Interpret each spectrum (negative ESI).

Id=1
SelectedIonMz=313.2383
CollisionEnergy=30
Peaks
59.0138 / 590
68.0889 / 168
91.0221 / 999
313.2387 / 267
Best ion formula, uncertain: C18H33O4-. Much of the strong signal is not assigned to this ion. The spectrum may be mixed. RT 20.4 min.

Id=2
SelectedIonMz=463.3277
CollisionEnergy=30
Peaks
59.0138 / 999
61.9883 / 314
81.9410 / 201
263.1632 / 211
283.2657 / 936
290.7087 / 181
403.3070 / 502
Precursor loses C2H4O2 to 403.3070, C6H12O6 to 283.2657. Composition C24H47O8-; not identified further. Another ion of the same compound would help confirm this. The spectrum may be mixed. RT 20.4 min.

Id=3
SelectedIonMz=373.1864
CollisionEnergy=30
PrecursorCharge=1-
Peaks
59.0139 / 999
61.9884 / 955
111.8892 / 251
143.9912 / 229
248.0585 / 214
Best ion formula, uncertain: C18H29O8-. Much of the strong signal is not assigned to this ion. The spectrum may be mixed. RT 20.4 min.

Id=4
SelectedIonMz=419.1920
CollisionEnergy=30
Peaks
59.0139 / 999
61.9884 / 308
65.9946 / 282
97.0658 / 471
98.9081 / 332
Best ion formula, uncertain: C19H31O10-. A better scan would help confirm this. The spectrum may be mixed. RT 20.5 min.

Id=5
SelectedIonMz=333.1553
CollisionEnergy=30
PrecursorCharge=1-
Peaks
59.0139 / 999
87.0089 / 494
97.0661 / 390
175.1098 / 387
Assigned ions: 97.0661 C6H9O-, 87.0089 C3H3O3-, 59.0139 C2H3O2-. Best ion formula, uncertain: C15H25O8-. RT 20.5 min.

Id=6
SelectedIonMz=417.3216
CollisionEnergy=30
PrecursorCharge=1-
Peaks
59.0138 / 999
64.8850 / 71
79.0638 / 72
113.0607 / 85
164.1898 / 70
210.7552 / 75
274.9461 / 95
Peaks explained: 113.0607 C6H9O2-, 59.0138 C2H3O2-. Best ion formula, uncertain: C23H45O6-. The spectrum may be mixed. RT 20.4 min.

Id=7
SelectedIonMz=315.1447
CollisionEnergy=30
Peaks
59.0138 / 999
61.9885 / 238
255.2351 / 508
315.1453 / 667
Composition C15H23O7-; not identified further. A better scan would help confirm this. RT 20.4 min.

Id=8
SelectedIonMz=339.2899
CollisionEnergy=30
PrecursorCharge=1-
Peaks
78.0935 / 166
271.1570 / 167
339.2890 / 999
Composition C21H39O3-; not identified further. A better scan would help confirm this. The spectrum may be mixed. RT 20.5 min.

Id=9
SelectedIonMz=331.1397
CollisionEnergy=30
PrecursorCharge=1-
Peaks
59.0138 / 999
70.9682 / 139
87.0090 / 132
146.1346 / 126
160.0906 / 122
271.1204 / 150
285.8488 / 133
Best ion formula, uncertain: C15H23O8-. RT 20.5 min.

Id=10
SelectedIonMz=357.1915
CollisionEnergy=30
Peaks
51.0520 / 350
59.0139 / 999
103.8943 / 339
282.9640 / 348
Composition C18H29O7-; not identified further. Much of the strong signal is not assigned to this ion. The spectrum may be mixed. RT 20.4 min.

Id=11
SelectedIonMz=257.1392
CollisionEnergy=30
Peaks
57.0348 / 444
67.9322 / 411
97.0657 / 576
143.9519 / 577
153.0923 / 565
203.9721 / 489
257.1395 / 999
Best ion formula, uncertain: C13H21O5-. The spectrum may be mixed. RT 20.5 min.

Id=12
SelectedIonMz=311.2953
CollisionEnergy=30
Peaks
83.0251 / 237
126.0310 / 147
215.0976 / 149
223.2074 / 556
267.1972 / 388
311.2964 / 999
Composition C20H39O2-; not identified further. The spectrum may be mixed. RT 20.5 min.

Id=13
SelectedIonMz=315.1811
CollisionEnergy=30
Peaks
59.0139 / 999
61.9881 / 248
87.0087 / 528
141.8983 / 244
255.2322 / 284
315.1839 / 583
Candidate ion formulas, none certain: C16H27O6-, score 0.52. If C16H27O6-: fragment formulas: 87.0087 C3H3O3-, 59.0139 C2H3O2-. The spectrum may be mixed. RT 20.5 min.

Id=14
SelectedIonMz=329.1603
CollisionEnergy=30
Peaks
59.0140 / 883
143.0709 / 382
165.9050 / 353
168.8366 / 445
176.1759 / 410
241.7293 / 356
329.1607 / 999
Best ion formula, uncertain: C16H25O7-. A better scan would help confirm this. The spectrum may be mixed. RT 20.4 min.

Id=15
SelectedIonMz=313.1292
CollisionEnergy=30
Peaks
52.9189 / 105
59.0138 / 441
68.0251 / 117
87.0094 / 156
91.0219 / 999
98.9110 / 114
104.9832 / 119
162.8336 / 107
Best ion formula, uncertain: C15H21O7-. Another ion of the same compound would help confirm this. Much of the strong signal is not assigned to this ion. The spectrum may be mixed. RT 20.5 min.

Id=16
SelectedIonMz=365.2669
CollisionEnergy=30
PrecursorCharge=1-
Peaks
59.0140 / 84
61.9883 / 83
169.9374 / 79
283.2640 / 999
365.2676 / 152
Best ion formula, uncertain: C20H38NaO4-. Another ion of the same compound would help confirm this. RT 20.5 min.

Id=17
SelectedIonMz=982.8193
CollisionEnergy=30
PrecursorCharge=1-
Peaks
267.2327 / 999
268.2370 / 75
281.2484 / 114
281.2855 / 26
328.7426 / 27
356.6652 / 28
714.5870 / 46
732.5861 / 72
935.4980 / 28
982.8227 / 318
Best ion formula, uncertain: C58H113NO8P-. RT 20.5 min.

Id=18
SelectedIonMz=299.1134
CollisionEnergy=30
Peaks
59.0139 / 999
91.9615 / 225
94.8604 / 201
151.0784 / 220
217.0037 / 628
Best ion formula, uncertain: C14H19O7-. The spectrum may be mixed. RT 20.4 min.

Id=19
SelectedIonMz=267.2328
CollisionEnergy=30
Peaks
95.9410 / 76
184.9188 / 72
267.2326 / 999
Best ion formula, uncertain: C17H31O2-. Another ion of the same compound would help confirm this. RT 20.4 min.

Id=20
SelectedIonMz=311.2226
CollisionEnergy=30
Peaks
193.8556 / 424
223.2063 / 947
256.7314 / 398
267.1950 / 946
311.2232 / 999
Composition C18H31O4-; not identified further. The spectrum may be mixed. RT 20.4 min.

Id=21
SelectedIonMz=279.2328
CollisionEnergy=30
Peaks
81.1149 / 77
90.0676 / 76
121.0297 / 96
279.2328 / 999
Composition C18H31O2-; not identified further. Another ion of the same compound would help confirm this. RT 20.4 min.

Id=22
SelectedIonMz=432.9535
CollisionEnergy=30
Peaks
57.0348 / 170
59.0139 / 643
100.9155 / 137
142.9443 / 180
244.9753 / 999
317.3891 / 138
Reads as inorganic or metal-containing ion. A better scan would help confirm this. The spectrum may be mixed. RT 20.5 min.

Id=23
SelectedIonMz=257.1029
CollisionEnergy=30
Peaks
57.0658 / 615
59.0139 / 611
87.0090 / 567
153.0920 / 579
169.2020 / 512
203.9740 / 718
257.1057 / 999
Composition C12H17O6-; not identified further. A better scan would help confirm this. The spectrum may be mixed. RT 20.4 min.

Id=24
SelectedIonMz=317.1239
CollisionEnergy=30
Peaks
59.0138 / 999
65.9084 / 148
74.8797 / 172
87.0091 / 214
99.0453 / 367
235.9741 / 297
Composition C14H21O8-; not identified further. A better scan would help confirm this. The spectrum may be mixed. RT 20.4 min.

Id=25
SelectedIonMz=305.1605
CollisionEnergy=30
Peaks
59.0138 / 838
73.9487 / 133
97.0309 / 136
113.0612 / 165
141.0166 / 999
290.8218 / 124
Best ion formula, uncertain: C14H25O7-. A better scan would help confirm this. The spectrum may be mixed. RT 20.4 min.

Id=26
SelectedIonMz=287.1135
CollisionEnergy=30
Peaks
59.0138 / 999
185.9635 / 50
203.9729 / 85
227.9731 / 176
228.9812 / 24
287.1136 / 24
Best ion formula, uncertain: C13H19O7-. The spectrum may be mixed. RT 20.5 min.

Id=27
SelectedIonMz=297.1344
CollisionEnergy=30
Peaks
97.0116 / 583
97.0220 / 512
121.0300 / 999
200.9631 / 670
Best ion formula, uncertain: C15H21O6-. A better scan would help confirm this. The spectrum may be mixed. RT 20.5 min.

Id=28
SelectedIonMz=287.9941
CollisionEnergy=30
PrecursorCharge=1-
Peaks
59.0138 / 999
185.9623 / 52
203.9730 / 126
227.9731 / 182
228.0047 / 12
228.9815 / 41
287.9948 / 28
Precursor loses C2H4O2 to 227.9731. Candidate ion formulas, none certain: C8H8N3O5P2-, score 0.66; C6H11NO8PS-, score 0.14. The first would be C8H9N3O5P2 as [M-H]-. If C8H8N3O5P2-: fragments: 227.9731 C6H4N3O3P2-, 59.0138 C2H3O2-. RT 20.5 min.

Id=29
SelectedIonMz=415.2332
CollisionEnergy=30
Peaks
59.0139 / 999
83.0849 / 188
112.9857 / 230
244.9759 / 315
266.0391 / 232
Best ion formula, uncertain: C21H35O8-. The spectrum may be mixed. RT 20.4 min.

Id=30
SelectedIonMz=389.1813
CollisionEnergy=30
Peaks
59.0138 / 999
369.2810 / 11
Best ion formula, uncertain: C18H29O9-. The spectrum may be mixed. RT 20.4 min.

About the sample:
Sample origin: Caenorhabditis elegans
Mass spectrometer: Thermo Orbitrap ID-X Tribrid
Run details: genotype: osm-8(dr170) mutant; material: whole worms (day 1 adults); medium: NGM plates with OP50, 51 mM NaCl; time: day 1 adult; method: negative mode lipidomics, C18; sample source: C.Elegans tissue
Study: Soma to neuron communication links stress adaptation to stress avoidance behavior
